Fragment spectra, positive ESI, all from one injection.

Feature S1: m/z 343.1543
ABUNDANT (> 25 %): [105.0335 [C7H5O+] 163.0754 [C10H11O2+]]
LESS ABUNDANT (5–25 %): [106.0368 164.0788]
LOW ABUNDANCE (≤ 5 %): [95.0491]
Identity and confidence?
[M+H]+ of C20H22O5; best candidate, uncertain: Di(propylene glycol) dibenzoate, CC(COCC(C)OC(=O)c1ccccc1)OC(=O)c1ccccc1. Class: Benzene and substituted derivatives. Confidence 0.61. Eluted at 248 s.
Ranked candidates for C20H22O5 [M+H]+: Di(propylene glycol) dibenzoate, CC(COCC(C)OC(=O)c1ccccc1)OC(=O)c1ccccc1 (0.61); 2-(2-benzoyloxypropoxy)propyl benzoate, CC(COC(=O)c1ccccc1)OCC(C)OC(=O)c1ccccc1 (0.11); 3-(3-benzoyloxypropoxy)propyl benzoate, O=C(OCCCOCCCOC(=O)c1ccccc1)c1ccccc1 (0.10); 2-(1-benzoyloxypropan-2-yloxy)propyl benzoate, CC(COC(=O)c1ccccc1)OC(C)COC(=O)c1ccccc1 (0.09); other (0.09)

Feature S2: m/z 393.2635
ABUNDANT (> 25 %): [393.2628 [C23H37O5+ precursor]]
LESS ABUNDANT (5–25 %): [71.0858 [C5H11+] 81.0700 [C6H9+] 93.0699 [C7H9+] 95.0855 [C7H11+] 99.0804 [C6H11O+] 105.0335 [C7H5O+] 107.0856 [C8H11+] 109.1012 [C8H13+] 163.0753 [C10H11O2+]]
Best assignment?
Tentative composition C23H37O5+. A better scan would help confirm this. Confidence 0.86. Eluted at 249 s.

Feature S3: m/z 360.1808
ABUNDANT (> 25 %): [105.0335 [C7H5O+] 163.0754 [C10H11O2+]]
LESS ABUNDANT (5–25 %): [164.0787]
LOW ABUNDANCE (≤ 5 %): [95.0855 106.0368 279.1949]
What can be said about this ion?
[M+NH4]+ of C20H22O5; best candidate, uncertain: Di(propylene glycol) dibenzoate, CC(COCC(C)OC(=O)c1ccccc1)OC(=O)c1ccccc1. Class: Benzene and substituted derivatives. Confidence 0.63. Eluted at 249 s.
Ranked candidates for C20H22O5 [M+NH4]+: Di(propylene glycol) dibenzoate, CC(COCC(C)OC(=O)c1ccccc1)OC(=O)c1ccccc1 (0.63); 2-(2-benzoyloxypropoxy)propyl benzoate, CC(COC(=O)c1ccccc1)OCC(C)OC(=O)c1ccccc1 (0.14); 2-(1-benzoyloxypropan-2-yloxy)propyl benzoate, CC(COC(=O)c1ccccc1)OC(C)COC(=O)c1ccccc1 (0.06); 3-(3-benzoyloxypropoxy)propyl benzoate, O=C(OCCCOCCCOC(=O)c1ccccc1)c1ccccc1 (0.04); other (0.13)

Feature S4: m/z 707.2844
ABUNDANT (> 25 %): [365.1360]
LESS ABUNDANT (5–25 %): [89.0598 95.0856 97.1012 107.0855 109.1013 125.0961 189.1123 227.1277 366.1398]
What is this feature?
Fragments with one fitting formula: 109.1013 C8H13+, 107.0855 C8H11+, 97.1012 C7H13+, 95.0856 C7H11+, 89.0598 C4H9O2+. Eluted at 249 s.

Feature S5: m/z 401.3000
ABUNDANT (> 25 %): [71.0858 [C5H11+] 81.0701 [C6H9+] 93.0700 [C7H9+] 95.0856 [C7H11+] 97.1013 [C7H13+] 99.0805 [C6H11O+] 107.0855 [C8H11+] 109.1013 [C8H13+] 121.1012 125.0961]
What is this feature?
C21H41N2O5+; most likely C21H40N2O5 as [M+H]+. No structure assigned. Class: Carboxylic acids and derivatives. A better scan would help confirm this. Confidence 0.89. Eluted at 250 s.

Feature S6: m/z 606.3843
ABUNDANT (> 25 %): [57.0704 [C4H9+] 89.0597 [C4H9O2+] 97.1012 [C7H13+] 109.1012 [C8H13+] 125.0961 173.1174 [C9H17O3+] 189.1122 [C9H17O4+] 227.1279 [C12H19O4+] 371.2430 [C20H35O6+] 425.3411 [C29H45O2+]]
Best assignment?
Tentative composition C30H56NO11+. Another ion of the same compound would help confirm this. Confidence 0.67. Eluted at 250 s.

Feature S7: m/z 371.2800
ABUNDANT (> 25 %): [57.0704 [C4H9+] 69.0702 [C5H9+] 81.0700 [C6H9+] 83.0856 [C6H11+] 95.0855 [C7H11+] 109.1012 [C8H13+] 121.1012 125.0961 183.1380 [C11H19O2+] 353.2687 [C21H37O4+ (H2O lost)]]
Which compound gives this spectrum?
A weak lead: MG 18:2;O, C21H38O5, [M+H]+. Confidence 0.55. Eluted at 250 s.

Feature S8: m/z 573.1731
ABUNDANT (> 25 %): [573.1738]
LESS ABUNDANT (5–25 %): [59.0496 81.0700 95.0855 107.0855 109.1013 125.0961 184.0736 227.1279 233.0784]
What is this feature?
Tentative formulas, best first: C25H34O13P+, score 0.18. Fragments with one fitting formula: 109.1013 C8H13+, 107.0855 C8H11+, 95.0855 C7H11+, 81.0700 C6H9+, 59.0496 C3H7O+. Eluted at 250 s.

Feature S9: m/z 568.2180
ABUNDANT (> 25 %): [149.0598 [C9H9O2+]]
LESS ABUNDANT (5–25 %): [105.0335 [C7H5O+] 150.0632 193.0860 [C11H13O3+]]
LOW ABUNDANCE (≤ 5 %): [81.0700 95.0856 107.0857 125.0960 163.0755 211.0940]
Identity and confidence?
C30H34NO10+; most likely C30H30O10 as [M+NH4]+. No structure assigned. Confidence 0.89. Eluted at 250 s.
Ranked candidates for C30H30O10 [M+NH4]+: O=C(OCCOCCOC(=O)c1ccccc1C(=O)OCCOCCOC(=O)c1ccccc1)c1ccccc1 (in silico) (0.18); other (0.82)

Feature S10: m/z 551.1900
ABUNDANT (> 25 %): [149.0598 [C9H9O2+]]
LESS ABUNDANT (5–25 %): [81.0701 [C6H9+] 93.0699 [C7H9+] 95.0856 [C7H11+] 105.0336 [C7H5O+] 109.1013 [C8H13+] 125.0961 150.0632 163.0755 [C10H11O2+] 193.0862 [C11H13O3+]]
Which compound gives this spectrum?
The ion is C30H31O10+. Class: Benzene and substituted derivatives. A better scan would help confirm this. Confidence 0.94. Eluted at 250 s.

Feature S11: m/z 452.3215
ABUNDANT (> 25 %): [89.0598 [C4H9O2+] 145.1223 [C8H17O2+] 155.0704 [C8H11O3+] 163.1330 [C8H19O3+] 217.1072 [C10H17O5+] 317.1957]
LESS ABUNDANT (5–25 %): [57.0704 [C4H9+] 107.0703 [C4H11O3+] 157.0861 [C8H13O3+] 255.1589]
Which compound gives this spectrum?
[M+NH4]+ of C22H42O8; best candidate, uncertain: Bis[2-(2-butoxyethoxy)ethyl] hexandioate, CCCCOCCOCCOC(=O)CCCCC(=O)OCCOCCOCCCC. Confidence 0.70. Eluted at 251 s.
Ranked candidates for C22H42O8 [M+NH4]+: Bis[2-(2-butoxyethoxy)ethyl] hexandioate, CCCCOCCOCCOC(=O)CCCCC(=O)OCCOCCOCCCC (0.70); bis[2-(2-butoxyethoxy)ethyl] 2-propylpropanedioate, CCCCOCCOCCOC(=O)C(CCC)C(=O)OCCOCCOCCCC (0.03); other (0.27)

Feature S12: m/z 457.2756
ABUNDANT (> 25 %): [457.2773 [C22H42NaO8+ precursor]]
LESS ABUNDANT (5–25 %): [81.0701 [C6H9+] 93.0699 [C7H9+] 95.0855 [C7H11+] 107.0855 [C8H11+] 109.1012 [C8H13+] 123.0804 125.0962 155.1066 [C9H15O2+] 163.0754 [C10H11O2+]]
Best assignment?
[M+Na]+ of C22H42O8; a weak lead is Bis[2-(2-butoxyethoxy)ethyl] hexandioate, CCCCOCCOCCOC(=O)CCCCC(=O)OCCOCCOCCCC or something close to it. Another ion of the same compound would help confirm this. Confidence 0.62. Eluted at 251 s.

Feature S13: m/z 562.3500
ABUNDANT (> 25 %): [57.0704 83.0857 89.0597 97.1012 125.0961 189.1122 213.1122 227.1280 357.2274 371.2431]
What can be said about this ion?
Tentative formulas, best first: C28H53NO8P+, score 0.30. Fragments with one fitting formula: 97.1012 C7H13+, 89.0597 C4H9O2+, 83.0857 C6H11+, 57.0704 C4H9+. Eluted at 252 s.

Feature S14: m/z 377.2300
ABUNDANT (> 25 %): [377.2291 [C20H34NaO5+ precursor]]
LESS ABUNDANT (5–25 %): [71.0858 [C5H11+] 81.0700 [C6H9+] 95.0855 [C7H11+] 99.0806 [C6H11O+] 107.0856 [C8H11+] 109.1012 [C8H13+] 125.0961 233.1151 [C12H18NaO3+] 249.1462 [C13H22NaO3+]]
Annotation?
Tentative composition C20H34NaO5+. Confidence 0.58. Eluted at 252 s.

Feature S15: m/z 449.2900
ABUNDANT (> 25 %): [105.0335 [C7H5O+] 149.0598 [C9H9O2+] 163.0754 [C10H11O2+] 449.2902 [C24H42NaO6+ precursor]]
LESS ABUNDANT (5–25 %): [81.0701 [C6H9+] 95.0856 [C7H11+] 125.0961 150.0632 164.0788 333.2036 [C18H30NaO4+]]
Identity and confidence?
Tentative composition C24H42NaO6+. Confidence 0.56. Eluted at 253 s.

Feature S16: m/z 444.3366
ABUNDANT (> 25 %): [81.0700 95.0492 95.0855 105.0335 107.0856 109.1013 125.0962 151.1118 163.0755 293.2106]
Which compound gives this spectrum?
Fragments with one fitting formula: 109.1013 C8H13+, 107.0856 C8H11+, 95.0855 C7H11+, 81.0700 C6H9+. Eluted at 253 s.

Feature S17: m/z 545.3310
ABUNDANT (> 25 %): [57.0704 [C4H9+] 83.0857 [C6H11+] 89.0598 [C4H9O2+] 97.1012 [C7H13+] 111.0805 [C7H11O+] 125.0962 175.0967 [C8H15O4+] 189.1123 [C9H17O4+] 213.1123 [C11H17O4+] 227.1280 [C12H19O4+]]
What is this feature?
Tentative composition C28H49O10+. Eluted at 253 s.

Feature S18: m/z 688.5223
ABUNDANT (> 25 %): [57.0703 [C4H9+] 71.0858 [C5H11+] 85.1012 [C6H13+] 89.0597 [C4H9O2+] 133.0858]
LESS ABUNDANT (5–25 %): [73.0650 [C4H9O+] 87.0441 [C4H7O2+] 97.1012 [C7H13+] 117.0909 [C6H13O2+] 177.1121 [C8H17O4+]]
What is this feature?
[M+NH4]+ of C34H70O12; a weak lead is CCCCCCCCCCCCOCCOCCOCCOCCOCCOCCOCCOCCOCCOCCOCCO or something close to it. Class: Organooxygen compounds. Confidence 0.57. Eluted at 259 s.
Ranked candidates for C34H70O12 [M+NH4]+: CCCCCCCCCCCCOCCOCCOCCOCCOCCOCCOCCOCCOCCOCCOCCO (0.57); other (0.43)

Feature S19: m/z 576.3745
ABUNDANT (> 25 %): [57.0703 [C4H9+] 97.1012 [C7H13+] 125.0960 189.1121 [C9H17O4+] 227.1278 [C12H19O4+] 371.2427 [C20H35O6+] 397.2220]
LESS ABUNDANT (5–25 %): [127.1116 [C8H15O+] 171.1015 [C9H15O3+] 415.2325 [C21H35O8+]]
Annotation?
Tentative composition C29H54NO10+. Eluted at 259 s.

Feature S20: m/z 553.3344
ABUNDANT (> 25 %): [57.0703 [C4H9+] 71.0858 [C5H11+] 85.1012 [C6H13+] 87.0441 [C4H7O2+] 89.0597 [C4H9O2+] 121.0647 [C8H9O+] 125.0960 133.0859 553.3318 [C28H50NaO9+ precursor]]
LESS ABUNDANT (5–25 %): [227.1277 [C12H19O4+]]
Annotation?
Tentative composition C28H50NaO9+. Eluted at 260 s.

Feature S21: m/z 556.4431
ABUNDANT (> 25 %): [57.0703 [C4H9+] 71.0858 [C5H11+] 85.1012 [C6H13+] 89.0597 [C4H9O2+] 133.0859]
LESS ABUNDANT (5–25 %): [73.0650 [C4H9O+] 87.0440 [C4H7O2+] 97.1012 [C7H13+] 99.1168 [C7H15+] 177.1122 [C8H17O4+]]
Annotation?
[M+NH4]+ of C28H58O9; probably Octaethylene glycol monododecyl ether, CCCCCCCCCCCCOCCOCCOCCOCCOCCOCCOCCOCCO or a near isomer. Class: Organooxygen compounds. Confidence 0.73. Eluted at 261 s.
Ranked candidates for C28H58O9 [M+NH4]+: Octaethylene glycol monododecyl ether, CCCCCCCCCCCCOCCOCCOCCOCCOCCOCCOCCOCCO (0.73); other (0.27)

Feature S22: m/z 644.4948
ABUNDANT (> 25 %): [57.0703 [C4H9+] 71.0858 [C5H11+] 85.1012 [C6H13+] 89.0597 [C4H9O2+] 133.0859]
LESS ABUNDANT (5–25 %): [73.0650 [C4H9O+] 87.0440 [C4H7O2+] 99.1168 [C7H15+] 117.0909 [C6H13O2+] 177.1121 [C8H17O4+]]
What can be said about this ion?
[M+NH4]+ of C32H66O11; a weak lead is CCCCCCCCCCCCOCCOCCOCCOCCOCCOCCOCCOCCOCCOCCO or something close to it. Class: Organooxygen compounds. Confidence 0.54. Eluted at 261 s.
Ranked candidates for C32H66O11 [M+NH4]+: CCCCCCCCCCCCOCCOCCOCCOCCOCCOCCOCCOCCOCCOCCO (0.54); other (0.46)

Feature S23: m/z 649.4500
ABUNDANT (> 25 %): [89.0597 [C4H9O2+] 133.0859 649.4527 [C32H66NaO11+ precursor]]
LESS ABUNDANT (5–25 %): [57.0703 [C4H9+] 71.0858 [C5H11+] 85.1013 [C6H13+] 87.0441 [C4H7O2+] 109.1011 [C8H13+] 121.0648 [C8H9O+] 125.0962]
Identity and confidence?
Tentative composition C32H66NaO11+. Another ion of the same compound would help confirm this. Confidence 0.57. Eluted at 262 s.

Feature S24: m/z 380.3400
ABUNDANT (> 25 %): [57.0703 [C4H9+] 71.0858 [C5H11+] 85.1012 [C6H13+] 89.0597 133.0858 195.1226 [C8H19O5+] 363.3105 [C20H43O5+ (NH3 lost)]]
LESS ABUNDANT (5–25 %): [177.1121 261.1094 364.3139]
What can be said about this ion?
[M+NH4]+ of C20H42O5; a weak lead is 3,6,9,12-Tetraoxatetracosan-1-ol, CCCCCCCCCCCCOCCOCCOCCOCCO or something close to it. Class: Organooxygen compounds. Confidence 0.57. Eluted at 262 s.
Ranked candidates for C20H42O5 [M+NH4]+: 3,6,9,12-Tetraoxatetracosan-1-ol, CCCCCCCCCCCCOCCOCCOCCOCCO (0.57); 2-[2-[2-[2-(5-methylundecoxy)ethoxy]ethoxy]ethoxy]ethanol, CCCCCCC(C)CCCCOCCOCCOCCOCCO (0.03); other (0.40)

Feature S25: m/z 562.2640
ABUNDANT (> 25 %): [105.0335 [C7H5O+] 149.0597 [C9H9O2+] 163.0754 [C10H11O2+]]
LESS ABUNDANT (5–25 %): [57.0703 [C4H9+] 71.0858 [C5H11+] 89.0597 [C4H9O2+] 133.0859 150.0631 164.0787 193.0859 [C11H13O3+]]
Best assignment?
C29H40NO10+; most likely C29H36O10 as [M+NH4]+. No structure assigned. Class: Benzene and substituted derivatives. Confidence 0.88. Eluted at 263 s.

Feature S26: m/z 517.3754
ABUNDANT (> 25 %): [517.3721 [C28H53O8+ precursor]]
LESS ABUNDANT (5–25 %): [57.0703 [C4H9+] 71.0858 [C5H11+] 89.0597 97.1012 [C7H13+] 125.0961 133.0859 189.1121 [C9H17O4+] 227.1278 [C12H19O4+] 245.1380 [C12H21O5+]]
Which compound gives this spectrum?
Tentative composition C28H53O8+. Eluted at 263 s.

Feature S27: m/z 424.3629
ABUNDANT (> 25 %): [57.0703 [C4H9+] 71.0858 [C5H11+] 85.1012 [C6H13+] 89.0597 133.0859 239.1488 [C10H23O6+]]
LESS ABUNDANT (5–25 %): [69.0702 [C5H9+] 97.1012 [C7H13+] 177.1122 407.3367 [C22H47O6+ (NH3 lost)]]
Which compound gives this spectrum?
[M+NH4]+ of C22H46O6; a weak lead is Laureth-5, CCCCCCCCCCCCOCCOCCOCCOCCOCCO or something close to it. Class: Organooxygen compounds. Confidence 0.68. Eluted at 263 s.
Ranked candidates for C22H46O6 [M+NH4]+: Laureth-5, CCCCCCCCCCCCOCCOCCOCCOCCOCCO (0.68); CCCCCC(C)CCCCCOCCOCCOCCOCCOCCO (0.07); CCCCCCCCC(C)CCOCCOCCOCCOCCOCCO (0.06); CCCCCCC(C)CCCCOCCOCCOCCOCCOCCO (0.03); other (0.16)

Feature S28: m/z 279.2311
ABUNDANT (> 25 %): [57.0703 [C4H9+] 67.0545 [C5H7+] 81.0700 [C6H9+] 95.0855 [C7H11+] 109.1012 [C8H13+] 123.1167 [C9H15+] 149.0233 169.1223 [C10H17O2+] 279.2312 [C18H31O2+ precursor]]
LESS ABUNDANT (5–25 %): [69.0701 [C5H9+]]
What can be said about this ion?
The ion is C18H31O2+. Class: Fatty Acyls. Confidence 1.00. Eluted at 263 s.

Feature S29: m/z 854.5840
ABUNDANT (> 25 %): [71.0858 [C5H11+] 87.0441 [C4H7O2+] 89.0597 [C4H9O2+] 133.0859]
LESS ABUNDANT (5–25 %): [57.0703 [C4H9+] 85.1012 [C6H13+] 121.0647 [C8H9O+] 177.1121 [C8H17O4+] 247.2055 [C17H27O+] 291.2313 [C19H31O2+]]
What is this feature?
[M+NH4]+ of C43H80O15; a weak lead is CCCCCCCCCc1ccc(OCCOCCOCCOCCOCCOCCOCCOCCOCCOCCOCCOCCOCCOCCO)cc1 or something close to it. Class: Phenol ethers. Confidence 0.52. Eluted at 264 s.
Ranked candidates for C43H80O15 [M+NH4]+: CCCCCCCCCc1ccc(OCCOCCOCCOCCOCCOCCOCCOCCOCCOCCOCCOCCOCCOCCO)cc1 (0.33); CCC(C)CCC(CC)c1ccc(OCCOCCOCCOCCOCCOCCOCCOCCOCCOCCOCCOCCOCCOCCO)cc1 (0.06); CCCCCCC(C)(C)c1ccc(OCCOCCOCCOCCOCCOCCOCCOCCOCCOCCOCCOCCOCCOCCO)cc1 (0.04); other (0.57)

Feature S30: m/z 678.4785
ABUNDANT (> 25 %): [71.0858 [C5H11+] 89.0597 [C4H9O2+] 133.0859]
LESS ABUNDANT (5–25 %): [57.0703 [C4H9+] 85.1012 [C6H13+] 87.0441 [C4H7O2+] 121.0647 [C8H9O+] 177.1123 [C8H17O4+] 247.2053 [C17H27O+] 291.2312 [C19H31O2+]]
What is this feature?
[M+NH4]+ of C35H64O11; a weak lead is CCCCCCCCCc1ccc(OCCOCCOCCOCCOCCOCCOCCOCCOCCOCCO)cc1 or something close to it. Confidence 0.52. Eluted at 265 s.
Ranked candidates for C35H64O11 [M+NH4]+: CCCCCCCCCc1ccc(OCCOCCOCCOCCOCCOCCOCCOCCOCCOCCO)cc1 (0.17); CCCCCCC(C)(C)c1ccc(OCCOCCOCCOCCOCCOCCOCCOCCOCCOCCO)cc1 (0.14); CC(C)CC(C)CC(C)c1ccc(OCCOCCOCCOCCOCCOCCOCCOCCOCCOCCO)cc1 (0.06); other (0.63)

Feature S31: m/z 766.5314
ABUNDANT (> 25 %): [71.0858 [C5H11+] 87.0441 [C4H7O2+] 89.0597 [C4H9O2+] 133.0859]
LESS ABUNDANT (5–25 %): [57.0703 [C4H9+] 85.1013 [C6H13+] 121.0647 [C8H9O+] 177.1122 [C8H17O4+] 247.2056 [C17H27O+] 291.2313 [C19H31O2+]]
Annotation?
[M+NH4]+ of C39H72O13; a weak lead is CCCCCCCCCc1ccc(OCCOCCOCCOCCOCCOCCOCCOCCOCCOCCOCCOCCO)cc1 or something close to it. Confidence 0.52. Eluted at 265 s.
Ranked candidates for C39H72O13 [M+NH4]+: CCCCCCCCCc1ccc(OCCOCCOCCOCCOCCOCCOCCOCCOCCOCCOCCOCCO)cc1 (0.33); CCCCCCC(C)(C)c1ccc(OCCOCCOCCOCCOCCOCCOCCOCCOCCOCCOCCOCCO)cc1 (0.04); other (0.63)

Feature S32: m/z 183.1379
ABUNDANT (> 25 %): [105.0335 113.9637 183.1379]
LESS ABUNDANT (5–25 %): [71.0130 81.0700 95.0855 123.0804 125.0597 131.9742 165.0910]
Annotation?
C11H19O2+; most likely C11H18O2 as [M+H]+. No structure assigned. Some main peaks are unassigned, so the spectrum may be mixed. Eluted at 266 s.

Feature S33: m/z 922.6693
ABUNDANT (> 25 %): [57.0703 [C4H9+] 71.0858 [C5H11+] 89.0597 [C4H9O2+] 133.0859]
LESS ABUNDANT (5–25 %): [73.0650 [C4H9O+] 85.1012 [C6H13+] 87.0441 [C4H7O2+] 117.0909 [C6H13O2+] 177.1121 [C8H17O4+] 447.3468 [C28H47O4+]]
Which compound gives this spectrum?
[M+NH4]+ of C45H92O17; a weak lead is CCCCCCCCCCCCCOCCOCCOCCOCCOCCOCCOCCOCCOCCOCCOCCOCCOCCOCCOCCOCCO or something close to it. Confidence 0.51. Eluted at 269 s.
Ranked candidates for C45H92O17 [M+NH4]+: CCCCCCCCCCCCCOCCOCCOCCOCCOCCOCCOCCOCCOCCOCCOCCOCCOCCOCCOCCOCCO (0.33); CC(C)CCCCCCCCCCOCCOCCOCCOCCOCCOCCOCCOCCOCCOCCOCCOCCOCCOCCOCCOCCO (0.09); other (0.58)

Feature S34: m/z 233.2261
ABUNDANT (> 25 %): [67.0546 [C5H7+] 81.0700 [C6H9+] 87.0441 93.0699 [C7H9+] 95.0856 [C7H11+] 109.1013 [C8H13+] 121.1012 135.1168 [C10H15+ (C7H14 lost)] 172.0968 233.2263 [C17H29+ precursor]]
Identity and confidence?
The ion is C17H29+. Confidence 1.00. Eluted at 269 s.
Ranked candidates for C17H30O [M+H-H2O]+: heptadeca-7,9,12-trien-6-ol, CCCCC=CCC=CC=CC(O)CCCCC (0.11); C=CCCCCCC(O)C=CC=CCCCCC (in silico) (0.04); other (0.85)

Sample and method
Organism: Homo sapiens
Acquired on: Q Exactive
Extract: ethanol-water (9:1)
Time: day 8
Material: oral cavity swab
Method: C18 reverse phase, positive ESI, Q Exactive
